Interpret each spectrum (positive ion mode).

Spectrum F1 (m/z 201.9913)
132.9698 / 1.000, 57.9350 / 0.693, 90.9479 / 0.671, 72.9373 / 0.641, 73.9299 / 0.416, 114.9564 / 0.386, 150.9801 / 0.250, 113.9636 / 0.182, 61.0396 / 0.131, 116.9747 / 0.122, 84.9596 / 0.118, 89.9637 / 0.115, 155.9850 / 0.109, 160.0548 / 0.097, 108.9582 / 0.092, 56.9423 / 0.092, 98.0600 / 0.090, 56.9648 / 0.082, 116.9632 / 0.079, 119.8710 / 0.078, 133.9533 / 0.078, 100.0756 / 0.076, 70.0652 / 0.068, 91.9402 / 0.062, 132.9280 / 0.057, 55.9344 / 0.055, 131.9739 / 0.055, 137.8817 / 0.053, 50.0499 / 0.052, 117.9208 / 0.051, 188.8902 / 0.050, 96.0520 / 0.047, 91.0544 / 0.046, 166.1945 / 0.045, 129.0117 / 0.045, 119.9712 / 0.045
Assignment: Reads as inorganic or metal-containing ion. Collision energy 50.

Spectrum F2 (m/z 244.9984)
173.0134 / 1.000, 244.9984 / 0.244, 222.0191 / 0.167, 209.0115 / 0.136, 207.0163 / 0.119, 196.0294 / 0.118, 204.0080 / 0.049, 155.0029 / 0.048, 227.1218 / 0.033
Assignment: Probably not a sample metabolite as such: iron adduct ion, FeC7H11NO5+. Collision energy 15.

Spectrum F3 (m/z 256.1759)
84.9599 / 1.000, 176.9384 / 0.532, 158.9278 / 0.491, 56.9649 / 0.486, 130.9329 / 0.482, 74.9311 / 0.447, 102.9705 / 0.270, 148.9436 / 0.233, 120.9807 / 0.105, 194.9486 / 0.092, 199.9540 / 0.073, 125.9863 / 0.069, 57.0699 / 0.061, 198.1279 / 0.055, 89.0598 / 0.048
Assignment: Ion formula C10H26NO6+; adduct and structure open. This scan alone may not settle the call. Much of the strong signal is not assigned to this ion. Collision energy 60.

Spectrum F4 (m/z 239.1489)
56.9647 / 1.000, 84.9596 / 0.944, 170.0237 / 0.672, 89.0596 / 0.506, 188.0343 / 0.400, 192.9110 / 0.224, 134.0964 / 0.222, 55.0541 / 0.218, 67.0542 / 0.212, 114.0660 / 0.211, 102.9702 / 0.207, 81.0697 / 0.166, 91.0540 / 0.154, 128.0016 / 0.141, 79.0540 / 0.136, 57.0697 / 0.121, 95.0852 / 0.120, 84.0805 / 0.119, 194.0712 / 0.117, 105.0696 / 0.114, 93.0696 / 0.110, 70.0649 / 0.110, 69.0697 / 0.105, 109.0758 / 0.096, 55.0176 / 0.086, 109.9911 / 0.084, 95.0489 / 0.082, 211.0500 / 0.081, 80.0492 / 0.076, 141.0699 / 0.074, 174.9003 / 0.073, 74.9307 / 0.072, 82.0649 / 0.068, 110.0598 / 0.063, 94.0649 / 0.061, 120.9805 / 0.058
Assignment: Small ions: 134.0964 C9H12N+, 114.0660 C4H8N3O+, 110.0598 C6H8NO+, 109.0758 C6H9N2+, 94.0649 C6H8N+, 89.0596 C4H9O2+, 84.0805 C5H10N+, 82.0649 C5H8N+, 80.0492 C5H6N+, 70.0649 C4H8N+, 57.0697 C4H9+. Often a marker: 89.0596 (polyethylene glycol unit); isomers are possible. Collision energy 50.

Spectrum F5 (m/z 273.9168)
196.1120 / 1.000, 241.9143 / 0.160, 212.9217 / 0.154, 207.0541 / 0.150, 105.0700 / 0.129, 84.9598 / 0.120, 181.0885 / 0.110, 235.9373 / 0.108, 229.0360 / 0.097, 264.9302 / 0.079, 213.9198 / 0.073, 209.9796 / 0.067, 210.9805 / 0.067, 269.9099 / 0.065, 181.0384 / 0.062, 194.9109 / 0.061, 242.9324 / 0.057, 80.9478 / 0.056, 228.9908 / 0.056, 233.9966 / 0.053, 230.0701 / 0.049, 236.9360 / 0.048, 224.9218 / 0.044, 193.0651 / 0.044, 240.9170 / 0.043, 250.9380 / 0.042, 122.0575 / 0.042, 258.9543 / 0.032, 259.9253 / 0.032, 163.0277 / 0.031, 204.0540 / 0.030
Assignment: Reads as inorganic or metal-containing ion. This scan alone may not settle the call. Collision energy 25.

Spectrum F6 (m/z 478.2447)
73.0287 / 1.000 "C3H5O2+", 135.0807 / 0.282 "C9H11O+", 251.1281 / 0.204 "C14H19O4+", 207.1016 / 0.174 "C12H15O3+", 232.9286 / 0.115, 80.9480 / 0.075, 206.9298 / 0.054, 214.9181 / 0.052, 161.0961 / 0.051 "C11H13O+", 281.2964 / 0.050, 178.2246 / 0.043, 417.4011 / 0.038, 90.9767 / 0.038, 55.9644 / 0.036, 355.0379 / 0.035, 393.8783 / 0.034, 235.8924 / 0.034, 457.2785 / 0.033, 109.0507 / 0.033, 321.7953 / 0.032, 109.9967 / 0.032, 95.0994 / 0.032, 152.9480 / 0.032, 426.4432 / 0.031, 309.2471 / 0.031
Assignment: Tentative composition C25H36NO8+. Collision energy 40.

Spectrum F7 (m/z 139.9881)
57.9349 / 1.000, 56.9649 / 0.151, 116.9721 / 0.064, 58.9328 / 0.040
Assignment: Reads as inorganic or metal-containing ion. Collision energy 60.

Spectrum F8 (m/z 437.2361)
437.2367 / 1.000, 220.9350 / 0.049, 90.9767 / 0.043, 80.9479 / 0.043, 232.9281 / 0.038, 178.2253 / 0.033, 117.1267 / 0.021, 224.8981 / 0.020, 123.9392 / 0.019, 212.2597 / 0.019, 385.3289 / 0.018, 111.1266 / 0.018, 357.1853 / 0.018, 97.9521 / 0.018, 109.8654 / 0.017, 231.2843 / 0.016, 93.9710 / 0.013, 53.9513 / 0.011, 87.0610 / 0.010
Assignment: Ion formula C18H38NaO10+; adduct and structure open. This ion alone may not settle the call. Collision energy 30.

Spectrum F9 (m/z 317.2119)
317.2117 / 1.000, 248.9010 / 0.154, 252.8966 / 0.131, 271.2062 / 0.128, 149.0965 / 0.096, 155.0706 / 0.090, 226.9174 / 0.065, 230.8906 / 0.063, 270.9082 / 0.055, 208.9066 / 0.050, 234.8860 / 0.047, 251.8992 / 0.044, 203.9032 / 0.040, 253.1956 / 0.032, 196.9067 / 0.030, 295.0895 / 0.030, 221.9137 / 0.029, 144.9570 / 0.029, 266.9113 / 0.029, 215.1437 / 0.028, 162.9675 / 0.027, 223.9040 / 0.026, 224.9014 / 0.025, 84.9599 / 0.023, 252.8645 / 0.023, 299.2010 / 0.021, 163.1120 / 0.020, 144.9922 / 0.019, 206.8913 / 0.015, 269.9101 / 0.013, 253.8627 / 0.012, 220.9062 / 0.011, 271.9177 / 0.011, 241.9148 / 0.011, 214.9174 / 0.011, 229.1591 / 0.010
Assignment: C20H29O3+; most likely C20H28O3 as [M+H]+. No structure assigned. Collision energy 25.

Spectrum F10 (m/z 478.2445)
207.1021 / 1.000 "C12H15O3+", 251.1284 / 0.612 "C14H19O4+", 73.0288 / 0.563 "C3H5O2+", 80.9481 / 0.175, 232.9288 / 0.137, 135.0807 / 0.097 "C9H11O+", 82.9450 / 0.093, 215.9345 / 0.077, 395.4415 / 0.072, 424.9360 / 0.066, 403.7660 / 0.065, 60.9008 / 0.064, 288.3228 / 0.064, 160.0700 / 0.062, 72.0018 / 0.058, 320.8608 / 0.058, 254.7509 / 0.055, 226.1490 / 0.042, 304.3525 / 0.041, 70.0305 / 0.037, 64.9908 / 0.036, 50.9684 / 0.035
Assignment: Tentative composition C25H36NO8+. Collision energy 30.

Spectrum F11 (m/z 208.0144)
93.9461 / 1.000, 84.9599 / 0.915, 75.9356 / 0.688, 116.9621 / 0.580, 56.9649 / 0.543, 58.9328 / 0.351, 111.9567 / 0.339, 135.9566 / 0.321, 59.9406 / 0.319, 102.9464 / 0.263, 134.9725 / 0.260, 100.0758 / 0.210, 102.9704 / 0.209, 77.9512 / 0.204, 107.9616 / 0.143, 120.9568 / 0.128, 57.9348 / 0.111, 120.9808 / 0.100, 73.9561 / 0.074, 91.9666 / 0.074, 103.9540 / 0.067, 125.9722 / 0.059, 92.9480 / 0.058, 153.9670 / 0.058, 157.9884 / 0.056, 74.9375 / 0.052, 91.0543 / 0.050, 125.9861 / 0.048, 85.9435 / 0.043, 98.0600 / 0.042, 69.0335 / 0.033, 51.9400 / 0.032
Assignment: Reads as inorganic or metal-containing ion. Collision energy 60.

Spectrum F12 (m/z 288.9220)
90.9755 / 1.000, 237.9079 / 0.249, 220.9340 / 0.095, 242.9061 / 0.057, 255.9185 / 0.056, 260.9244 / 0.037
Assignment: Reads as inorganic or metal-containing ion. Collision energy 25.

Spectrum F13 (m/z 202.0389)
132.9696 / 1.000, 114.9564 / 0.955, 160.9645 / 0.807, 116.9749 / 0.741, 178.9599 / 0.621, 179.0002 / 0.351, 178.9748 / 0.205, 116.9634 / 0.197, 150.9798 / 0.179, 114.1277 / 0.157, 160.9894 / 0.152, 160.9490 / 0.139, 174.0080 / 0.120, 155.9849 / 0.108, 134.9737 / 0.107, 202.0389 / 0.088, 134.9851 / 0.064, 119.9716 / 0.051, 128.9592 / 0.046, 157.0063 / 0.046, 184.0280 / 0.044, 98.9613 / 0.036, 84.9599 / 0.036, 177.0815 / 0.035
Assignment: Reads as inorganic or metal-containing ion. Collision energy 20.

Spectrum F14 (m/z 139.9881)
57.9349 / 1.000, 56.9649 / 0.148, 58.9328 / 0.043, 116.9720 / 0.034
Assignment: Reads as inorganic or metal-containing ion. Collision energy 80.

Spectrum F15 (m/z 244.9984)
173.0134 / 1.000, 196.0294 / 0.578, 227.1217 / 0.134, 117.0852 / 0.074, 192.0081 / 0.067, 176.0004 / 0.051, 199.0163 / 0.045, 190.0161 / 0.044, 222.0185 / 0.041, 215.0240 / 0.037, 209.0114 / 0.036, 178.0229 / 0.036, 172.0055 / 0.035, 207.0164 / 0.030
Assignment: Probably not a sample metabolite as such: iron adduct ion, FeC7H11NO5+. Collision energy 30.

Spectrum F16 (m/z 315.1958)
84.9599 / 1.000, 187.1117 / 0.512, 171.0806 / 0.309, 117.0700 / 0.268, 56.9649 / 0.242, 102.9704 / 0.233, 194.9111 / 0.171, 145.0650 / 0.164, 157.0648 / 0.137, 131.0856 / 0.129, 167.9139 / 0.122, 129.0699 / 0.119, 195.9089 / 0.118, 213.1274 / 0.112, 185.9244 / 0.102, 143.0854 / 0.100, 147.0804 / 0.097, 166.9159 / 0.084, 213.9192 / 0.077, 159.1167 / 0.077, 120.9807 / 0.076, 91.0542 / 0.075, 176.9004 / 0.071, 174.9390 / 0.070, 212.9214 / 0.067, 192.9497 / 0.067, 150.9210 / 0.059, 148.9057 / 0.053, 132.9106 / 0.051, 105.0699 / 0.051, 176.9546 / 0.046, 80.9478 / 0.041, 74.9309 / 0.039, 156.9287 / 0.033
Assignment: Ion formula C20H27O3+; adduct and structure open. Much of the strong signal is not assigned to this ion. Collision energy 60.

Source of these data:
Study organism: Homo sapiens
Dataset: Recurrent unidentified spectra of human urine (consensus spectra)
